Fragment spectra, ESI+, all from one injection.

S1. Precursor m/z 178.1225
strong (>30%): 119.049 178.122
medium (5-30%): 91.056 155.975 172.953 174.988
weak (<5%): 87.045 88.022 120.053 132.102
Tentative composition C11H16NO+. Observed at 13 s.

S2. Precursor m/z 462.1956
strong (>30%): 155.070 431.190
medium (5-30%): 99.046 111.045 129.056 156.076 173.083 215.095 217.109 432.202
Fragments with one fitting formula: 129.056 C6H9O3+, 111.045 C6H7O2+. No formula scored well. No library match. Observed at 4 s.

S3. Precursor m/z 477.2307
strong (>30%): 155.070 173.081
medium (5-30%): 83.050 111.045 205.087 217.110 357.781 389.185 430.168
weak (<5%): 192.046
Likely formula C22H36O11 ([M+H]+, ion C22H37O11+). Observed at 5 s.
Annotated peaks: 83.050 C5H7O+; 111.045 C6H7O2+; 173.081 C8H13O4+; 205.087 C12H13O3+
Possible structures for C22H36O11 [M+H]+ (probability): O=C1CCCCC(=O)OCCOCCOC(=O)CCCCC(=O)OCCOCCOCCO1 (in silico): 20%; other: 80%

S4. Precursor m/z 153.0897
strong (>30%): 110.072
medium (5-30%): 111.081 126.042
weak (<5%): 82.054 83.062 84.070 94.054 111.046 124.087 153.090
Reads as inorganic or metal-containing ion. A better scan would help confirm this. Observed at 6 s.

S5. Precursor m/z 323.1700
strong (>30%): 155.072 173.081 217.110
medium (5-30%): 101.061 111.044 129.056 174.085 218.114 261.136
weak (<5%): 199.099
The ion is C14H27O8+. Much of the strong signal is not assigned to this ion. Observed at 4 s.

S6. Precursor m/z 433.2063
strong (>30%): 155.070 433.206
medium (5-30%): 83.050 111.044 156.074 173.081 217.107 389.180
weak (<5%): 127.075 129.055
Tentatively 1,4,7,14,17,20-hexaoxacyclohexacosane-8,13,21,26-tetrone, O=C1CCCCC(=O)OCCOCCOC(=O)CCCCC(=O)OCCOCCO1 (C20H32O10, [M+H]+). Class: Carboxylic acids and derivatives. Observed at 7 s.
Annotated peaks: 83.050 C5H7O+; 111.044 C6H7O2+; 127.075 C7H11O2+; 129.055 C6H9O3+; 173.081 C8H13O4+; 217.107 C10H17O5+; 389.180 C18H29O9+ (loss of C2H4O); 433.206 C20H33O10+ (precursor)
Possible structures for C20H32O10 [M+H]+ (probability): 1,4,7,14,17,20-hexaoxacyclohexacosane-8,13,21,26-tetrone, O=C1CCCCC(=O)OCCOCCOC(=O)CCCCC(=O)OCCOCCO1: 67%; other: 33%

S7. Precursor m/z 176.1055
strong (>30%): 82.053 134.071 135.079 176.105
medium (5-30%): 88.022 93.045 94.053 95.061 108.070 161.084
Fragments with one fitting formula: 134.071 C7H8N3+. No formula scored well. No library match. Observed at 4 s.

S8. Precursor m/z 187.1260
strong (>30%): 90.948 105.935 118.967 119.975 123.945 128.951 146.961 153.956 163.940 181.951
Reads as inorganic or metal-containing ion. A better scan would help confirm this. Observed at 10 s.

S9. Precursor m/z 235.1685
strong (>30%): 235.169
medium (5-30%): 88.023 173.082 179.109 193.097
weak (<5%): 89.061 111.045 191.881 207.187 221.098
The ion is C15H23O2+. A better scan would help confirm this. Observed at 7 s.

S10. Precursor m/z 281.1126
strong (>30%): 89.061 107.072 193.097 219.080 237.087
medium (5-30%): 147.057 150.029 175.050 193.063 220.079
Tentative composition C13H17N2O5+. This spectrum alone may not be enough to confirm it. Observed at 8 s.

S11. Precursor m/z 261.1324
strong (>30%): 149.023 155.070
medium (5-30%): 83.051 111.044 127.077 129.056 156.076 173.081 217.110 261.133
Likely magnesium adduct ion: MgC12H19N3O2+. Observed at 8 s.

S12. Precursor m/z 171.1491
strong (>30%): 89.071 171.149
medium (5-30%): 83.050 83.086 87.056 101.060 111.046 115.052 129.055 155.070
Tentative composition C9H19N2O+. Observed at 3 s.
Annotated peaks: 83.050 C5H7O+ (loss of C4H12N2); 83.086 C6H11+ (loss of C3H8N2O); 87.056 C3H7N2O+ (loss of C6H12); 89.071 C3H9N2O+ (loss of C6H10); 171.149 C9H19N2O+ (precursor)
Possible structures for C9H18N2O [M+H]+ (probability): 2-amino-N-cyclohexylpropanamide, CC(N)C(=O)NC1CCCCC1: 8%; 3-Cyclohexyl-1,1-dimethylurea, CN(C)C(=O)NC1CCCCC1: 6%; other: 86%

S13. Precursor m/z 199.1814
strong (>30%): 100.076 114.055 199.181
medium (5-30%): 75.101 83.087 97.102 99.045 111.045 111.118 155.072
Tentative composition C11H23N2O+. A better scan would help confirm this. Observed at 9 s.

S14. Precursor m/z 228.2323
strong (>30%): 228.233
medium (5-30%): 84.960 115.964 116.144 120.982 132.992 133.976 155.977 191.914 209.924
Tentative composition C14H30NO+. Observed at 9 s.

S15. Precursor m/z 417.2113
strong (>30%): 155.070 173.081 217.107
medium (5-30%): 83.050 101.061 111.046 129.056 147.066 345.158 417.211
Likely formula C20H32O9 ([M+H]+, ion C20H33O9+). Observed at 9 s.
Annotated peaks: 83.050 C5H7O+; 101.061 C5H9O2+; 147.066 C6H11O4+; 173.081 C8H13O4+; 217.107 C10H17O5+; 417.211 C20H33O9+ (precursor)
Possible structures for C20H32O9 [M+H]+ (probability): O=C1CCCCC(=O)OCCOCCOC(=O)CCCCC(=O)OCCCCO1 (in silico): 12%; CC1CCOC(=O)CCCCC(=O)OCCOCCOC(=O)CCCCC(=O)O1 (in silico): 3%; other: 85%

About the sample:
Organism or sample type: Homo sapiens
Acquired on: Q Exactive
Preparation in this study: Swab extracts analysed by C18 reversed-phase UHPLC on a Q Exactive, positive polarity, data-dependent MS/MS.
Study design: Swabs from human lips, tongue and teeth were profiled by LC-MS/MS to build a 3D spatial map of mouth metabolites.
Method: C18 RP-UHPLC, Q Exactive, positive mode
Material: mouth swab
Data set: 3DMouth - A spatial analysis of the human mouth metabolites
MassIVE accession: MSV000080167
